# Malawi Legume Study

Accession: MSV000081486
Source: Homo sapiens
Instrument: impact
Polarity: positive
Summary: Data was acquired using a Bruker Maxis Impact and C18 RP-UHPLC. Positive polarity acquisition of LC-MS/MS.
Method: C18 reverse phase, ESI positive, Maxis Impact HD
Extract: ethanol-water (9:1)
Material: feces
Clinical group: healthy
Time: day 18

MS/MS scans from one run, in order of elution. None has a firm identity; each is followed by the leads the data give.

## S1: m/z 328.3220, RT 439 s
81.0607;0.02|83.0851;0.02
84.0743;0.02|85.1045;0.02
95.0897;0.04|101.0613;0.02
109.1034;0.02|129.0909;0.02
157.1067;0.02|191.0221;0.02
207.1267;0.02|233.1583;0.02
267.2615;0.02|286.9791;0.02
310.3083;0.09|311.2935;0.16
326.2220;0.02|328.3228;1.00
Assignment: Ion formula C20H42NO2+; adduct and structure open.

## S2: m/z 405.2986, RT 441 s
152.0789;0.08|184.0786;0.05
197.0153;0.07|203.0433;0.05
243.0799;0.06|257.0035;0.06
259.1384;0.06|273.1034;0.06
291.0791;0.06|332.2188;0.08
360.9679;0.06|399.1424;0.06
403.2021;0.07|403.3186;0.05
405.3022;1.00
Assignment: Ion formula C23H42NaO4+; adduct and structure open. Another ion of the same compound would help confirm this.

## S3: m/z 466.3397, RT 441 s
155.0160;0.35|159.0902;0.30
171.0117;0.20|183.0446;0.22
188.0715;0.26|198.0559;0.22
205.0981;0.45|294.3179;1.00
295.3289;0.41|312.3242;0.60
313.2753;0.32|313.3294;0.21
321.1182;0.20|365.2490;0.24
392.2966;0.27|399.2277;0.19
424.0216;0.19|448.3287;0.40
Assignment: Precursor loses H2O to 448.3287. No formula scored well. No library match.

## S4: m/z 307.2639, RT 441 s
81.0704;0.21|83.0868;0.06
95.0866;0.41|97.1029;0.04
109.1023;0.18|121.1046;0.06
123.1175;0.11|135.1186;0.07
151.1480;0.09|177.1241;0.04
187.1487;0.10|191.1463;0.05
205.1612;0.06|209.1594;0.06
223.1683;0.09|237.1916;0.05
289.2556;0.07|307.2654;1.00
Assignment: Ion C20H35O2+, likely [M+H]+ of C20H34O2; structure open. (p = 0.78).
Assigned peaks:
  81.0704: C6H9+
  83.0868: C6H11+
  95.0866: C7H11+
  109.1023: C8H13+
  123.1175: C9H15+
  151.1480: C11H19+
  223.1683: C14H23O2+
  289.2556: C20H33O+
  307.2654: C20H35O2+ precursor

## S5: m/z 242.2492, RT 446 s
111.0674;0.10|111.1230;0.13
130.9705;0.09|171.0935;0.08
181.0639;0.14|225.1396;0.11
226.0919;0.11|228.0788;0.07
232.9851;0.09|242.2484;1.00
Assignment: Tentative composition C15H32NO+. This scan alone may not settle the call.

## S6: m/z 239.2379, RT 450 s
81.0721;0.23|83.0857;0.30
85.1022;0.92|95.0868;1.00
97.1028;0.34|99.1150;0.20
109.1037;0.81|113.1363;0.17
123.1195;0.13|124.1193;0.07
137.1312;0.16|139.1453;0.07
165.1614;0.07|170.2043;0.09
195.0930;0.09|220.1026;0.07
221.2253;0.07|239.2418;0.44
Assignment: Ion C16H31O+, likely [M+H-H2O]+ of C16H32O2; structure open. Class: Fatty Acyls. This scan alone may not settle the call. (p = 0.84).
Possible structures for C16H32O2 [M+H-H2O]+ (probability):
  Palmitic acid, CCCCCCCCCCCCCCCC(=O)O, p=0.42
  2,3-dimethyltetradecanoic acid, CCCCCCCCCCCC(C)C(C)C(=O)O, p=0.03
  none of these, p=0.55
Assigned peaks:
  83.0857: C6H11+
  85.1022: C6H13+
  95.0868: C7H11+

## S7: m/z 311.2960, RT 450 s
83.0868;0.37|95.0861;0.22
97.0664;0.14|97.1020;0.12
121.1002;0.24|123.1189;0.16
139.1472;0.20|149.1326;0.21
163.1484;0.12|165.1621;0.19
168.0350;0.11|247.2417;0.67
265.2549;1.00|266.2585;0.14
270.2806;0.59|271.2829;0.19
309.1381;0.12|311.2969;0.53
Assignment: Ion C20H39O2+, likely [M+H]+ of C20H38O2; structure open. This scan alone may not settle the call. (p = 0.86).
Assigned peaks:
  83.0868: C6H11+
  95.0861: C7H11+
  97.1020: C7H13+
  149.1326: C11H17+
  163.1484: C12H19+
  247.2417: C18H31+
  265.2549: C18H33O+
  311.2969: C20H39O2+ precursor

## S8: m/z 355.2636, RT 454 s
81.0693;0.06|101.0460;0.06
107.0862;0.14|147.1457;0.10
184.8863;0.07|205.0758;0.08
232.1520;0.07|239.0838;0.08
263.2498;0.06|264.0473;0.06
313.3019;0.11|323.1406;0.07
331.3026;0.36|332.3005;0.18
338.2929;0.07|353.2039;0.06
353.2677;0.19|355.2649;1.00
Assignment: Tentative composition C22H36NaO2+. Another ion of the same compound would help confirm this.

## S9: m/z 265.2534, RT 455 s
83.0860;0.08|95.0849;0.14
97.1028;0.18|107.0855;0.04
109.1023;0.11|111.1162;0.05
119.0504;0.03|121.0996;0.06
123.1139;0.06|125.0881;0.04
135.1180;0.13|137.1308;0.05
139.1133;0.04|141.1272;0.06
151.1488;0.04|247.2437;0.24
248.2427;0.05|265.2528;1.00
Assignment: Ion formula C18H33O+; adduct and structure open. Class: Fatty Acyls. (p = 1.00).
Assigned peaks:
  83.0860: C6H11+
  95.0849: C7H11+
  107.0855: C8H11+
  109.1023: C8H13+
  111.1162: C8H15+
  135.1180: C10H15+
  139.1133: C9H15O+
  141.1272: C9H17O+
  151.1488: C11H19+
  247.2437: C18H31+
  265.2528: C18H33O+ precursor

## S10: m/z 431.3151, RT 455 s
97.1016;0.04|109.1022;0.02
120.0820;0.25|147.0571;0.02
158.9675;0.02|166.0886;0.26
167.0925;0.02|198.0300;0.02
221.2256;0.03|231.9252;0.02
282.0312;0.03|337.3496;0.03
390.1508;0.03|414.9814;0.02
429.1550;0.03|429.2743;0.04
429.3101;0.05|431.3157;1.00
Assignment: Small ions: 120.0820 C8H10N+, 109.1022 C8H13+, 97.1016 C7H13+. Possible markers: 120.0820 (phenylalanine immonium). No formula scored well. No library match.

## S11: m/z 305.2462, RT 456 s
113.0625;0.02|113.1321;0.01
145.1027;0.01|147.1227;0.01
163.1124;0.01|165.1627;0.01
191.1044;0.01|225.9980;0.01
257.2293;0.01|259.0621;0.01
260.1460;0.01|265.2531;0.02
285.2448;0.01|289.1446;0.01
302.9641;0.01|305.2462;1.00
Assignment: Tentative composition C20H33O2+. This scan alone may not settle the call.

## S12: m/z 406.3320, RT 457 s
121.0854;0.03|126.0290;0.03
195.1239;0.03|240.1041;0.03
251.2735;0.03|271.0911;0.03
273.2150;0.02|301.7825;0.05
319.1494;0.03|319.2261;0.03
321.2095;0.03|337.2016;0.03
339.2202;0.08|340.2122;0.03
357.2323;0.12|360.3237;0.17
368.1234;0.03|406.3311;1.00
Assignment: Ion formula C25H44NO3+; adduct and structure open.

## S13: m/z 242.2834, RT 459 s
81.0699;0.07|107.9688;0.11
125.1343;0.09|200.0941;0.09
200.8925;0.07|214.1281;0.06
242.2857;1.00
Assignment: Tentative composition C16H36N+. This scan alone may not settle the call.

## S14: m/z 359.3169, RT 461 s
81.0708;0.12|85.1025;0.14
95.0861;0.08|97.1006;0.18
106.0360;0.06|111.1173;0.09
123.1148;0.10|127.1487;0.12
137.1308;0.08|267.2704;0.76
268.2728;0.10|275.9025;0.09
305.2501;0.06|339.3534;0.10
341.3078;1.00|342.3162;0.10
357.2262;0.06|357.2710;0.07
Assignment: Tentatively the lipid MG 18:0 (C21H42O4, [M+H]+). (p = 0.56).
Assigned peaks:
  81.0708: C6H9+
  85.1025: C6H13+
  95.0861: C7H11+
  97.1006: C7H13+
  111.1173: C8H15+
  127.1487: C9H19+
  267.2704: C18H35O+
  341.3078: C21H41O3+

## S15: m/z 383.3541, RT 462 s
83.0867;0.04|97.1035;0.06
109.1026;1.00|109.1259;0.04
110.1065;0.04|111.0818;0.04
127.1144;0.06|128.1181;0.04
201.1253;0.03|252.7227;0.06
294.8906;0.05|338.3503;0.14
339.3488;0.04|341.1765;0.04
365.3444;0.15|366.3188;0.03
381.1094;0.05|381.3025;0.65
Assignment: Ion formula C24H47O3+; adduct and structure open. This scan alone may not settle the call. (p = 0.94).
Assigned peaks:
  109.1026: C8H13+
  365.3444: C24H45O2+

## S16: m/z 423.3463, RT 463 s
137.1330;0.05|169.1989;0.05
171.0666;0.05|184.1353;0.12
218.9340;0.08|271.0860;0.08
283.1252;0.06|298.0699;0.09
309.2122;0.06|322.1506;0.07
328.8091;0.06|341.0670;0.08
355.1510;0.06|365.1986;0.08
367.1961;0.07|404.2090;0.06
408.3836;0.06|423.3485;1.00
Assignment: Tentative composition C24H48NaO4+. Another ion of the same compound would help confirm this.

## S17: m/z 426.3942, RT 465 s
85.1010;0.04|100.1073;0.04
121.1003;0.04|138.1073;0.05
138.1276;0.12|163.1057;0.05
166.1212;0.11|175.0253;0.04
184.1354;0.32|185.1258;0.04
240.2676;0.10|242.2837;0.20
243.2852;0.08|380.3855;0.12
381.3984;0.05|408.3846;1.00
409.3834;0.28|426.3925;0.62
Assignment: Ion formula C26H52NO3+; adduct and structure open. This scan alone may not settle the call. (p = 0.96).
Assigned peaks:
  138.1276: C9H16N+
  240.2676: C16H34N+
  242.2837: C16H36N+
  408.3846: C26H50NO2+
  426.3925: C26H52NO3+ precursor

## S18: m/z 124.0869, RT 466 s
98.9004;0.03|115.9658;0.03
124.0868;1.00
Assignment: Ion formula C6H10N3+; adduct and structure open. This scan alone may not settle the call.

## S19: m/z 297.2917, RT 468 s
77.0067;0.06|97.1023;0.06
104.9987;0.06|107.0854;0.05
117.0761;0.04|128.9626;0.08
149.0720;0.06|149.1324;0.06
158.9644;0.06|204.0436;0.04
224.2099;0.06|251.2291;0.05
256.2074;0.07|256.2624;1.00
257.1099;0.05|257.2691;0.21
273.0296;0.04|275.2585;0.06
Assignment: Ion formula C18H37N2O+; adduct and structure open. This scan alone may not settle the call. (p = 0.92).
Assigned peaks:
  97.1023: C7H13+
  107.0854: C8H11+
  149.1324: C11H17+
  256.2624: C16H34NO+

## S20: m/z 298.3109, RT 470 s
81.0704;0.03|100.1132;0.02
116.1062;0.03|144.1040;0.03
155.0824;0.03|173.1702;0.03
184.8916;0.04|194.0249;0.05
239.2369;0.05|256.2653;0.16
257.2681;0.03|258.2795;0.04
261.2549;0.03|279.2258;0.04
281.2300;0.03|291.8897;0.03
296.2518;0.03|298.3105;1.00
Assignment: Ion C19H40NO+, likely [M+H]+ of C19H39NO; structure open.

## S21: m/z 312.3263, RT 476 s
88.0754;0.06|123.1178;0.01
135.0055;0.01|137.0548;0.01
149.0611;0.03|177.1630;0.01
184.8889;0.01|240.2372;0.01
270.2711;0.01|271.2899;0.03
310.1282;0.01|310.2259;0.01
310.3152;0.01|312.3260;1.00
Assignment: Tentative composition C20H42NO+.

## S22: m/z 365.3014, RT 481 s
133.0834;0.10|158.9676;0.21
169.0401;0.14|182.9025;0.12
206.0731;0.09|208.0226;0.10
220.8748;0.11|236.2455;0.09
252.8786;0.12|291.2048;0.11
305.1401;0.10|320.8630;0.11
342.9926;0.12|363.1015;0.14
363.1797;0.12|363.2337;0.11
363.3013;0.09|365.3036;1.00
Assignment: Tentative composition C21H42NaO3+. Another ion of the same compound would help confirm this.

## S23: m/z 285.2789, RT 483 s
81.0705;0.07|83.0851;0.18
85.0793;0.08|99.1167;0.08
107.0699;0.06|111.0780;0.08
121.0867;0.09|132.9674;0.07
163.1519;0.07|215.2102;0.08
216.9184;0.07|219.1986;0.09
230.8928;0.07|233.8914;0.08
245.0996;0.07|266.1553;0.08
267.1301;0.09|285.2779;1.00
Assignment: Ion formula C18H37O2+; adduct and structure open.

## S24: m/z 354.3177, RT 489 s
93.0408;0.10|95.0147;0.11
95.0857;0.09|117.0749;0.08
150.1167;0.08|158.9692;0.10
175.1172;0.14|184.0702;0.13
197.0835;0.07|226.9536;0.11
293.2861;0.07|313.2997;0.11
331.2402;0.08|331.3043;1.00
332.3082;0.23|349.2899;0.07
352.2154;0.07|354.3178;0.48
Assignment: Small ions: 95.0857 C7H11+. No formula scored well. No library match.

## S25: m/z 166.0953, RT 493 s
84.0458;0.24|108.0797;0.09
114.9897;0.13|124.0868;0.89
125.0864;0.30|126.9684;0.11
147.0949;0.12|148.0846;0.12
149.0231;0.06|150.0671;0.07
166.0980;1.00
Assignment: Precursor loses H2O to 148.0846. Small ions: 84.0458 C4H6NO+. Possible markers: 84.0458 (glutamate or glutamine fragment). No formula scored well. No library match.
